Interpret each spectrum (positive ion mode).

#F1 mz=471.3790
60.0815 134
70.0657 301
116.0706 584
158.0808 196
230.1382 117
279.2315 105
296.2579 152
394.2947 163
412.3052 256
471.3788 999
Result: By mass alone: 158.0808 C7H12NO3+, 116.0706 C5H10NO2+. Elutes at 38.4 min.

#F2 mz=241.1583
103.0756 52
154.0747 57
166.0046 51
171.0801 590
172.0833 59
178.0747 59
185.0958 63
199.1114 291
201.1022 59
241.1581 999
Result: No confident match or formula. Elutes at 38.5 min.

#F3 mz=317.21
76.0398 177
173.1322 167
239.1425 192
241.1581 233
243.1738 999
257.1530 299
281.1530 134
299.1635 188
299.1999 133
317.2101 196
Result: By mass alone: 173.1322 C13H17+. Elutes at 38.5 min.

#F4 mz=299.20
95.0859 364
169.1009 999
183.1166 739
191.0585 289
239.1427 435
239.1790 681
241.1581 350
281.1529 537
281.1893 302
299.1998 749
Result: By mass alone: 169.1009 C13H13+, 95.0859 C7H11+. Elutes at 38.5 min.

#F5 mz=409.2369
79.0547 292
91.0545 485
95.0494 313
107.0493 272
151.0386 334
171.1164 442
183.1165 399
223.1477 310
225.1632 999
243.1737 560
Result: By mass alone: 171.1164 C13H15+, 107.0493 C7H7O+, 95.0494 C6H7O+, 91.0545 C7H7+. Commonly read as 91.0545 (benzyl or tropylium), though other structures fit. Elutes at 38.5 min.

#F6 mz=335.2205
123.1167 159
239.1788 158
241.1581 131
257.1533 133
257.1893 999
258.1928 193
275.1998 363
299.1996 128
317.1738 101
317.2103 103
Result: By mass alone: 123.1167 C9H15+. Elutes at 38.5 min.

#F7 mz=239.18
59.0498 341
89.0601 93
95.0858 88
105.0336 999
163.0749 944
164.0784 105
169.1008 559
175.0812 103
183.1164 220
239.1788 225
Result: By mass alone: 169.1008 C13H13+, 95.0858 C7H11+. Elutes at 38.5 min.

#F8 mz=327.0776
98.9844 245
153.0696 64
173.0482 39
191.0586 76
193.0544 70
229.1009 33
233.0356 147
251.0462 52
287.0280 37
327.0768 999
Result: No annotation. Elutes at 38.6 min.

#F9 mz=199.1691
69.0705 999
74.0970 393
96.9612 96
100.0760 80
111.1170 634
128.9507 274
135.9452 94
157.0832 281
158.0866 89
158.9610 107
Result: By mass alone: 111.1170 C8H15+. Elutes at 38.6 min.

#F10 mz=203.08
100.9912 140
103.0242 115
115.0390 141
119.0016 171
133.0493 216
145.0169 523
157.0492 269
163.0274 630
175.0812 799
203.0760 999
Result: By mass alone: 157.0492 C7H9O4+, 133.0493 C5H9O4+. Elutes at 38.6 min.

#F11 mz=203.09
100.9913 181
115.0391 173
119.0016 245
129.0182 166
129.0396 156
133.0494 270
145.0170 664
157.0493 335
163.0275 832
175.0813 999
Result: By mass alone: 157.0493 C7H9O4+, 133.0494 C5H9O4+, 129.0182 C5H5O4+, 115.0391 C5H7O3+. Elutes at 38.6 min.

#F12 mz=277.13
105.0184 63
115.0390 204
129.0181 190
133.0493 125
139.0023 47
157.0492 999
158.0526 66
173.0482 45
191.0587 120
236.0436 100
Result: By mass alone: 129.0181 C5H5O4+, 115.0390 C5H7O3+, 105.0184 C3H5O4+. Elutes at 38.7 min.

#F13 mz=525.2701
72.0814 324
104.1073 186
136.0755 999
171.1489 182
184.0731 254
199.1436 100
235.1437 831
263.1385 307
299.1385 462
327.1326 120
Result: By mass alone: 171.1489 C9H19N2O+, 136.0755 C8H10NO+, 104.1073 C5H14NO+. Commonly read as 136.0755 (tyrosine immonium), 104.1073 (choline), though other structures fit. Elutes at 38.7 min.

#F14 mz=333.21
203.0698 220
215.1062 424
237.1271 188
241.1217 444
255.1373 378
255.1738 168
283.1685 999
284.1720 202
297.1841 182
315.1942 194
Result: Reads as calcium adduct ion (CaC17H34O2Na+). Confidence 0.56. Elutes at 38.7 min.

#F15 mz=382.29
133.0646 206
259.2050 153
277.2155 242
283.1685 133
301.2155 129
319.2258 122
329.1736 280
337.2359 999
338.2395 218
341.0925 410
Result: Unassigned. Elutes at 38.7 min.

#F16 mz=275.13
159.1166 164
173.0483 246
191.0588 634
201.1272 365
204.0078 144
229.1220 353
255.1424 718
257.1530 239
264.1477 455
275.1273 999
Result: By mass alone: 159.1166 C12H15+. Elutes at 38.7 min.

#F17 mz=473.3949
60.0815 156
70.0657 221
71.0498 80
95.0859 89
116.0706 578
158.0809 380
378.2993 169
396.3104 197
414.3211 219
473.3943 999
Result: By mass alone: 158.0809 C7H12NO3+, 116.0706 C5H10NO2+, 95.0859 C7H11+. Elutes at 38.7 min.

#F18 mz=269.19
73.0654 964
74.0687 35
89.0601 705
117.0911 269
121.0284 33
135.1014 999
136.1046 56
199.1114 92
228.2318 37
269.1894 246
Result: Possibly a dimer of the ion at 135.1014. By mass alone: 135.1014 C6H15O3+. Elutes at 38.7 min.

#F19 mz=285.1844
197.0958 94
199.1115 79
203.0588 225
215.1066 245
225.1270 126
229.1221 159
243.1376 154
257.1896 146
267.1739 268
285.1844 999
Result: No annotation. Elutes at 38.7 min.

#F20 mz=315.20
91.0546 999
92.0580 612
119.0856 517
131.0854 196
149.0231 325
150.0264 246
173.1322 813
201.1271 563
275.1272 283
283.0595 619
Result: No confident match or formula. Elutes at 38.7 min.

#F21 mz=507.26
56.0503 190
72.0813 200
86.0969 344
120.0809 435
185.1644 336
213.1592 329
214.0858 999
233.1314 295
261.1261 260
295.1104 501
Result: By mass alone: 120.0809 C8H10N+. Commonly read as 120.0809 (phenylalanine immonium), though other structures fit. Elutes at 38.7 min.

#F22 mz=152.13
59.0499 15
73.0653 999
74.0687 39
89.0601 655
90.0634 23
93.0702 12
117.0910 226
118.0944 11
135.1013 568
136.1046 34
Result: No annotation. Elutes at 38.8 min.

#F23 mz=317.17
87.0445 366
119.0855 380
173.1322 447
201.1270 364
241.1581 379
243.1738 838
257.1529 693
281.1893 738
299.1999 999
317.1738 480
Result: By mass alone: 119.0855 C9H11+. Elutes at 38.8 min.

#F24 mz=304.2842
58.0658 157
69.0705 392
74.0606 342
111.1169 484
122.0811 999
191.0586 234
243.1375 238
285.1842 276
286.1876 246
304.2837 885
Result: By mass alone: 122.0811 C4H12NO3+. Elutes at 38.8 min.

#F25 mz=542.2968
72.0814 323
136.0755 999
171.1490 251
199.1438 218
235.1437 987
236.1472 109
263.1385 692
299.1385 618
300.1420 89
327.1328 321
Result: By mass alone: 171.1490 C9H19N2O+, 136.0755 C8H10NO+. Commonly read as 136.0755 (tyrosine immonium), though other structures fit. Elutes at 38.8 min.

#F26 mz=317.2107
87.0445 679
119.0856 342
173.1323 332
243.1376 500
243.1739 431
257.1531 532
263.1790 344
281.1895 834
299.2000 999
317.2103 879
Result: By mass alone: 173.1323 C13H17+, 119.0856 C9H11+. Elutes at 38.9 min.

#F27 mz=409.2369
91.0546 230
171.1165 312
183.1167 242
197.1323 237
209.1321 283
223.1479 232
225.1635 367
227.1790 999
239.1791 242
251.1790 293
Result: By mass alone: 171.1165 C13H15+. Elutes at 38.9 min.

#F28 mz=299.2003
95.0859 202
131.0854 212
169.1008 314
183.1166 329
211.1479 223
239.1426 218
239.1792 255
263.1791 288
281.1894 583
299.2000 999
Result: By mass alone: 169.1008 C13H13+, 131.0854 C10H11+. Elutes at 38.9 min.

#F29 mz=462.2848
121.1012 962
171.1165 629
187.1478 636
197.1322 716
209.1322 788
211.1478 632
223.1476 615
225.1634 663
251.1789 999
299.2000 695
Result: By mass alone: 171.1165 C13H15+, 121.1012 C9H13+. Elutes at 38.9 min.

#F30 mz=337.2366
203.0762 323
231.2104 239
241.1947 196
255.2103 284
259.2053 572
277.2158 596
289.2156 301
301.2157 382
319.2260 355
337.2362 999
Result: No annotation. Elutes at 38.9 min.

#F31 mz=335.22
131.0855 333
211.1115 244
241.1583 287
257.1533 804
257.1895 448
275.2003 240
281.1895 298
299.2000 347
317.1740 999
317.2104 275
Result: By mass alone: 131.0855 C10H11+. Elutes at 38.9 min.

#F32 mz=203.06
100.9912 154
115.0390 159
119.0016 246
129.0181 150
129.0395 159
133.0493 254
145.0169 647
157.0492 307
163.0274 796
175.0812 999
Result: Unknown. Elutes at 38.9 min.

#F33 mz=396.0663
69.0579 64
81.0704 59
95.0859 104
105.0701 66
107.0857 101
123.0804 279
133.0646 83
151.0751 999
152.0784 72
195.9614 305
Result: By mass alone: 151.0751 C9H11O2+, 123.0804 C8H11O+, 107.0857 C8H11+, 105.0701 C8H9+, 95.0859 C7H11+. Elutes at 38.9 min.

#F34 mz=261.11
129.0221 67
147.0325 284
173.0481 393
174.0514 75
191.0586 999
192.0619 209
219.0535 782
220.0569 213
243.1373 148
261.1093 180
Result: Reads as calcium adduct ion (CaC10H23NO2S+). Confidence 0.51. Elutes at 38.9 min.

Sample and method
Source: Aspergillus wentii
MS platform: Q Exactive
Dataset: FAC-MS A terreus
Repository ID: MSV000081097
